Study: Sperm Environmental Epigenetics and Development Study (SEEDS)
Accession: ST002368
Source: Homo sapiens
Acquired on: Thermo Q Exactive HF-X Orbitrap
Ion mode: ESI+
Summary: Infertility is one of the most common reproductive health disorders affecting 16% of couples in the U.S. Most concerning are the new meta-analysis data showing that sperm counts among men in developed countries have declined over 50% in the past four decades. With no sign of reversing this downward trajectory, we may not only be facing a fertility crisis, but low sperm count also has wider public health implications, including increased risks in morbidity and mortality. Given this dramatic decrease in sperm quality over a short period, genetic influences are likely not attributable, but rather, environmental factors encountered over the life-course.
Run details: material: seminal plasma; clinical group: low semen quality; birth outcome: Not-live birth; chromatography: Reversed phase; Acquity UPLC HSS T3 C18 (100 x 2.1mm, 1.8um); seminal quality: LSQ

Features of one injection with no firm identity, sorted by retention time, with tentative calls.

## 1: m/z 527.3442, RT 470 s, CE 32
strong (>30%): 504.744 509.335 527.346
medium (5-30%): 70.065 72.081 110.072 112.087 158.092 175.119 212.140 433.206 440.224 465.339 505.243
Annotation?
Ion formula probably C26H47N4O7+. A better scan would help confirm this. The spectrum may be mixed.

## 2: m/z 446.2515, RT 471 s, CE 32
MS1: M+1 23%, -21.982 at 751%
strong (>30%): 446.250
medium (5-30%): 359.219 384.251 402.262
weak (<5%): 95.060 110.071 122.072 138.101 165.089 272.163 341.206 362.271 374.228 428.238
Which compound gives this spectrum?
C23H37NNaO6+; most likely C23H37NO6 as [M+Na]+. No structure assigned. This ion alone may not settle the call. (p = 0.73).
Fragment ions: 165.089: C8H14NaO2+; 359.219: C20H32NaO4+ loss of C3H5NO2; 384.251: C22H35NNaO3+ loss of CH2O3; 402.262: C22H37NNaO4+ loss of CO2; 446.250: precursor

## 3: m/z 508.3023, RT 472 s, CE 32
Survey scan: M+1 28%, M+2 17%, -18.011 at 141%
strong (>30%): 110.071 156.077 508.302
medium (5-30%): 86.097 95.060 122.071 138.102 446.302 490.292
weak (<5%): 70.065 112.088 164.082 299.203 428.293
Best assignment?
C26H42N3O7+; most likely C26H41N3O7 as [M+H]+. No structure assigned. (p = 0.75).
Ranked candidates for C26H41N3O7 [M+H]+: CCCCCC(O)C=CC1C(O)CC(=O)C1CCCCC(O)CC(=O)NC(Cc1cnc[nH]1)C(=O)O (in silico) (0.11); not listed (0.89)
Fragment ions: 70.065: C4H8N+; 86.097: C5H12N+; 95.060: C5H7N2+; 110.071: C5H8N3+; 112.088: C5H10N3+; 122.071: C6H8N3+; 138.102: C7H12N3+; 156.077: C6H10N3O2+; 164.082: C8H10N3O+; 446.302: C25H40N3O4+ loss of CH2O3; 490.292: C26H40N3O6+ loss of H2O; 508.302: precursor

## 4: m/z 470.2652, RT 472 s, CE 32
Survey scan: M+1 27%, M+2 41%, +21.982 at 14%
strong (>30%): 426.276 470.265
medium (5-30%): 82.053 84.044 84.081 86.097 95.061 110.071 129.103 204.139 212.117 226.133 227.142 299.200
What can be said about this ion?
Ion formula probably C26H36N3O5+. (p = 0.82).
Fragment ions: 84.044: C4H6NO+; 84.081: C5H10N+; 86.097: C5H12N+; 95.061: C5H7N2+; 110.071: C5H8N3+; 129.103: C6H13N2O+; 204.139: C13H18NO+; 212.117: C13H14N3+; 226.133: C14H16N3+; 299.200: C18H25N3O+•; 426.276: C25H36N3O3+ loss of CO2; 470.265: precursor

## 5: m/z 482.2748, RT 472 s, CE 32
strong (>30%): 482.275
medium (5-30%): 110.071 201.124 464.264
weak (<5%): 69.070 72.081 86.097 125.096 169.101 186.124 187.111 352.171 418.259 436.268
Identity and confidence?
C25H40NO8+; most likely C25H39NO8 as [M+H]+. No structure assigned. A better scan would help confirm this. (p = 0.77) The spectrum may be mixed.
Fragment ions: 69.070: C5H9+; 72.081: C4H10N+; 86.097: C5H12N+; 125.096: C8H13O+; 169.101: C13H13+; 187.111: C13H15O+; 418.259: C24H36NO5+ loss of CH2O2 + H2O; 436.268: C24H38NO6+ loss of CH2O2; 464.264: C25H38NO7+ loss of H2O; 482.275: precursor

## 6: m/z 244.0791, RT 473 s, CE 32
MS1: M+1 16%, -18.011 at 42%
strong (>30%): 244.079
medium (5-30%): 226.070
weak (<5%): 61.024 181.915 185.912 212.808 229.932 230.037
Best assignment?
Composition C8H15NNaO6+; not identified further. A better scan would help confirm this.

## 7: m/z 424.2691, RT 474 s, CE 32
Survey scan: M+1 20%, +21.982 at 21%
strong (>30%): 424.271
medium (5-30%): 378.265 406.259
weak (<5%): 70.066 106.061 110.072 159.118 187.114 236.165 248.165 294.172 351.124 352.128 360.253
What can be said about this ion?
C23H38NO6+; most likely C23H37NO6 as [M+H]+. No structure assigned. (p = 0.74).
Fragment ions: 70.066: C4H8N+; 159.118: C12H15+; 236.165: C14H22NO2+; 248.165: C15H22NO2+; 360.253: C22H34NO3+ loss of CH2O2 + H2O; 378.265: C22H36NO4+ loss of CH2O2; 406.259: C23H36NO5+ loss of H2O; 424.271: precursor

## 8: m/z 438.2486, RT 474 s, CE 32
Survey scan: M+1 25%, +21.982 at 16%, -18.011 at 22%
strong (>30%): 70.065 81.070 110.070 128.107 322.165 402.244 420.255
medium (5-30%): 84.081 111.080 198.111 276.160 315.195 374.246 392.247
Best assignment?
Ion formula probably C23H36NO7+. (p = 0.66).
Ranked candidates for C23H35NO7 [M+H]+: CC(=O)OC1CC(O)C2(C)C(OC(C)=O)C3C(CC(C)C12)OC(=O)C3CN1CCCC1 (0.15); CC(=O)OC1CC(OC(C)=O)C2(C)C(O)C3C(CC(C)C12)OC(=O)C3CN1CCCC1 (0.08); not listed (0.77)
Fragment ions: 70.065: C4H8N+; 81.070: C6H9+; 84.081: C5H10N+; 111.080: C7H11O+; 128.107: C7H14NO+; 276.160: C16H22NO3+; 322.165: C17H24NO5+

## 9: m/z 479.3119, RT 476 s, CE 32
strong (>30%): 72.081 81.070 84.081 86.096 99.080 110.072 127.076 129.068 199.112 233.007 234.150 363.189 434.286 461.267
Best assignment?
By mass alone: 110.072 C5H8N3+, 99.080 C6H11O+, 86.096 C5H12N+, 84.081 C5H10N+, 81.070 C6H9+, 72.081 C4H10N+. The spectrum may be mixed.

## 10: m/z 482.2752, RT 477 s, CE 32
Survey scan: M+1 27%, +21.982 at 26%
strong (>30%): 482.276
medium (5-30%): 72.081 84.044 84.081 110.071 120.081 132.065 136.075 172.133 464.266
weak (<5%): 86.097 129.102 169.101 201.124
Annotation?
Losses from the precursor: H2O to 464.266. By mass alone: 172.133 C9H18NO2+, 129.102 C6H13N2O+, 120.081 C8H10N+, 110.071 C5H8N3+, 86.097 C5H12N+, 84.081 C5H10N+, 84.044 C4H6NO+, 72.081 C4H10N+. Formula candidates: C26H36N5O4+ 0.13.

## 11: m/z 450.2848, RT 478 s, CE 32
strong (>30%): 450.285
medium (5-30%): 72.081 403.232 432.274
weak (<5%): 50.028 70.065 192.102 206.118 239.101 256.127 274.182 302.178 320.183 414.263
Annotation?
Ion formula probably C25H40NO6+. A better scan would help confirm this. (p = 0.80) The spectrum may be mixed.
Fragment ions: 70.065: C4H8N+; 72.081: C4H10N+; 192.102: C11H14NO2+; 206.118: C12H16NO2+; 414.263: C25H36NO4+ loss of 2 H2O; 432.274: C25H38NO5+ loss of H2O; 450.285: precursor

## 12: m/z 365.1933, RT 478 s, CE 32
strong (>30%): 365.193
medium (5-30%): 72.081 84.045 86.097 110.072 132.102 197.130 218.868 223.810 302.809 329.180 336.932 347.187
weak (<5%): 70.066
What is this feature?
By mass alone: 110.072 C5H8N3+, 86.097 C5H12N+, 84.045 C4H6NO+, 72.081 C4H10N+, 70.066 C4H8N+.

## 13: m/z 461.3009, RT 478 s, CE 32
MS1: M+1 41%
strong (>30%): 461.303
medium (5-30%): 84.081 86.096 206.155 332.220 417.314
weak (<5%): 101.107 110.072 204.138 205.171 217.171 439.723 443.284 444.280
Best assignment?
Ion formula probably C26H41N2O5+. A better scan would help confirm this. (p = 0.81).
Fragment ions: 84.081: C5H10N+; 86.096: C5H12N+; 101.107: C5H13N2+; 204.138: C13H18NO+; 206.155: C13H20NO+; 461.303: precursor

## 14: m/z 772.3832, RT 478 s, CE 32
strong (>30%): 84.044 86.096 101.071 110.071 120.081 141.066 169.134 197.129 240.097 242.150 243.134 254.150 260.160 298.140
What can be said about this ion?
By mass alone: 169.134 C9H17N2O+, 141.066 C6H9N2O2+, 120.081 C8H10N+, 110.071 C5H8N3+, 101.071 C4H9N2O+, 86.096 C5H12N+, 84.044 C4H6NO+. The spectrum may be mixed.

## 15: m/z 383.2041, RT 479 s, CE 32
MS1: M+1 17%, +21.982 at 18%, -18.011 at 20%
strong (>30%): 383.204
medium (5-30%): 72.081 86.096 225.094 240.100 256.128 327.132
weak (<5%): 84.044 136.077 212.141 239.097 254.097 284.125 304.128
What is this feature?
By mass alone: 86.096 C5H12N+, 84.044 C4H6NO+, 72.081 C4H10N+.

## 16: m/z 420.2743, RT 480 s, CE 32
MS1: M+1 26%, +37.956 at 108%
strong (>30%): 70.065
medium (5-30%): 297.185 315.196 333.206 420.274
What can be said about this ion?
Ion formula probably C24H38NO5+. (p = 0.83).
Fragment ions: 70.065: C4H8N+; 315.196: C20H27O3+; 333.206: C20H29O4+ loss of C4H9NO; 420.274: precursor

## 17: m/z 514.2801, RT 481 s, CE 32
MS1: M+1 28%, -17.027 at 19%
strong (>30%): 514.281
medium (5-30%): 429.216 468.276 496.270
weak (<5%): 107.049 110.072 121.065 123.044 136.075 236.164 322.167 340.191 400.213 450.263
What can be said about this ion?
Ion formula probably C29H40NO7+. (p = 0.77).
Fragment ions: 107.049: C7H7O+; 121.065: C8H9O+; 123.044: C7H7O2+; 136.075: C8H10NO+; 236.164: C14H22NO2+; 340.191: C21H26NO3+; 400.213: C23H30NO5+; 429.216: C24H31NO6+•; 450.263: C28H36NO4+ loss of CH2O2 + H2O; 468.276: C28H38NO5+ loss of CH2O2; 496.270: C29H38NO6+ loss of H2O; 514.281: precursor

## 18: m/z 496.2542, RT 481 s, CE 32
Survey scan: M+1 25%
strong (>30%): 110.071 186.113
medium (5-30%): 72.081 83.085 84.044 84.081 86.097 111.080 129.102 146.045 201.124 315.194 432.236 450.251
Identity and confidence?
By mass alone: 129.102 C6H13N2O+, 110.071 C5H8N3+, 86.097 C5H12N+, 84.081 C5H10N+, 84.044 C4H6NO+, 83.085 C6H11+, 72.081 C4H10N+. Formula candidates: C26H34N5O5+ 0.09.

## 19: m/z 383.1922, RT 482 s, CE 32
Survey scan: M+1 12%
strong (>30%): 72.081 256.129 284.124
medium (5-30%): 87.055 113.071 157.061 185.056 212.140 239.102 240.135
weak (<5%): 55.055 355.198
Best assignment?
Ion formula probably C17H27N4O6+. (p = 0.65).
Fragment ions: 55.055: C4H7+; 72.081: C4H10N+; 87.055: C3H7N2O+; 113.071: C5H9N2O+; 157.061: C6H9N2O3+; 185.056: C7H9N2O4+; 212.140: C10H18N3O2+; 239.102: C11H15N2O4+; 240.135: C11H18N3O3+; 256.129: C11H18N3O4+; 284.124: C12H18N3O5+ loss of C5H9NO; 355.198: C16H27N4O5+ loss of CO

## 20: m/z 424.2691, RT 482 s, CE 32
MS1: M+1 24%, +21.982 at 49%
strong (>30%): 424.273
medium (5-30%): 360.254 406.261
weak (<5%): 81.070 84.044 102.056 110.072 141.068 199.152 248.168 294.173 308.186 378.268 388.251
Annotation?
Losses from the precursor: CH2O2 + H2O to 360.254. By mass alone: 110.072 C5H8N3+, 84.044 C4H6NO+, 81.070 C6H9+.

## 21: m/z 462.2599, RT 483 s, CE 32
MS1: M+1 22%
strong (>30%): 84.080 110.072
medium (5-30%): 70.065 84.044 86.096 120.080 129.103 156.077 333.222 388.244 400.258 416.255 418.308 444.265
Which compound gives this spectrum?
Ion formula probably C24H36N3O6+. (p = 0.79).
Fragment ions: 70.065: C4H8N+; 84.044: C4H6NO+; 84.080: C5H10N+; 86.096: C5H12N+; 110.072: C5H8N3+; 120.080: C8H10N+; 129.103: C6H13N2O+; 156.077: C6H10N3O2+; 400.258: C23H34N3O3+ loss of CH2O3; 416.255: C23H34N3O4+ loss of CH2O2

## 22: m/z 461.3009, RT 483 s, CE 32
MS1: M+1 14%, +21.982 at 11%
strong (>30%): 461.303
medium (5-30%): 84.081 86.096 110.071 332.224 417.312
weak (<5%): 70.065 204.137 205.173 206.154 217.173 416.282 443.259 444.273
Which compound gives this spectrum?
Ion formula probably C26H41N2O5+. A better scan would help confirm this. (p = 0.81).
Fragment ions: 70.065: C4H8N+; 84.081: C5H10N+; 86.096: C5H12N+; 206.154: C13H20NO+; 332.224: C23H28N2+•; 417.312: C25H41N2O3+ loss of CO2; 444.273: C26H38NO5+ loss of NH3; 461.303: precursor

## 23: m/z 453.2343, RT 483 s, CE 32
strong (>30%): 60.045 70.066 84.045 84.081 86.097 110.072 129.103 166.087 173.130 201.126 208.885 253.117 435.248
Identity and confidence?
C21H33N4O7+; most likely C21H32N4O7 as [M+H]+. No structure assigned. A better scan would help confirm this. (p = 0.90).
Ranked candidates for C21H32N4O7 [M+H]+: CCC(C)C(NC(=O)C(N)CO)C(=O)NC(CO)C(=O)NC(Cc1ccccc1)C(=O)O (in silico) (0.12); CC(C)CC(NC(=O)C(N)CO)C(=O)NC(CO)C(=O)NC(Cc1ccccc1)C(=O)O (in silico) (0.03); not listed (0.85)
Fragment ions: 60.045: C2H6NO+; 70.066: C4H8N+; 84.045: C4H6NO+; 84.081: C5H10N+; 86.097: C5H12N+; 110.072: C5H8N3+; 129.103: C6H13N2O+; 166.087: C9H12NO2+; 201.126: C12H15N3+•

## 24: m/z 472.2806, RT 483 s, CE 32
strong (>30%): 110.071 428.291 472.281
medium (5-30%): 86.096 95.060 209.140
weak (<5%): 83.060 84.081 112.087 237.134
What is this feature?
Losses from the precursor: CO2 to 428.291. Formula candidates: C26H38N3O5+ 0.87. Top candidate: [M+H]+ of C26H37N3O5. Assuming C26H38N3O5+: main product ions: 428.291 C25H38N3O3+, 112.087 C5H10N3+, 110.071 C5H8N3+, 95.060 C5H7N2+, 86.096 C5H12N+, 84.081 C5H10N+, 83.060 C4H7N2+. The spectrum may be mixed.

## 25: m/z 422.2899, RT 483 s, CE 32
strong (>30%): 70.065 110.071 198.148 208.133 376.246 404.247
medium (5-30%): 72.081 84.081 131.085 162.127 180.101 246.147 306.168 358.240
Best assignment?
Ion formula probably C24H40NO5+. (p = 0.58) The spectrum may be mixed.
Fragment ions: 70.065: C4H8N+; 72.081: C4H10N+; 84.081: C5H10N+; 131.085: C10H11+; 162.127: C11H16N+; 198.148: C11H20NO2+; 208.133: C12H18NO2+

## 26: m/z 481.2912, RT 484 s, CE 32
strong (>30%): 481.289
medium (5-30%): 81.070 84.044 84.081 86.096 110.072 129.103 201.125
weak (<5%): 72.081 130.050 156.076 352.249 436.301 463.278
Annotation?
Ion formula probably C25H41N2O7+. A better scan would help confirm this. (p = 0.88) The spectrum may be mixed.
Fragment ions: 72.081: C4H10N+; 81.070: C6H9+; 84.044: C4H6NO+; 84.081: C5H10N+; 86.096: C5H12N+; 129.103: C6H13N2O+; 130.050: C5H8NO3+; 352.249: C20H34NO4+; 481.289: precursor

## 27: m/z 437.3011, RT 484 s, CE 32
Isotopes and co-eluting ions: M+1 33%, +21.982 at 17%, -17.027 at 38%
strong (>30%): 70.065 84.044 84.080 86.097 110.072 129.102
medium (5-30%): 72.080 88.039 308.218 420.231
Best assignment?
Ion formula probably C24H41N2O5+. A better scan would help confirm this. (p = 0.79).
Fragment ions: 70.065: C4H8N+; 72.080: C4H10N+; 84.044: C4H6NO+; 84.080: C5H10N+; 86.097: C5H12N+; 88.039: C3H6NO2+; 129.102: C6H13N2O+

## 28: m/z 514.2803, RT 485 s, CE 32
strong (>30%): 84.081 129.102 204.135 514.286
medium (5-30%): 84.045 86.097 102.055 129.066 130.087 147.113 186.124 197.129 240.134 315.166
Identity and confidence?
By mass alone: 147.113 C6H15N2O2+, 130.087 C6H12NO2+, 129.102 C6H13N2O+, 129.066 C5H9N2O2+, 102.055 C4H8NO2+, 86.097 C5H12N+, 84.081 C5H10N+, 84.045 C4H6NO+. The spectrum may be mixed.

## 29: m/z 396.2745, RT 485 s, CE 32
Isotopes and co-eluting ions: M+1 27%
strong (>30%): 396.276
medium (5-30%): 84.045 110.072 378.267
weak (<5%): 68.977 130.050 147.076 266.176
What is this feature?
Composition C22H38NO5+; not identified further. A better scan would help confirm this.
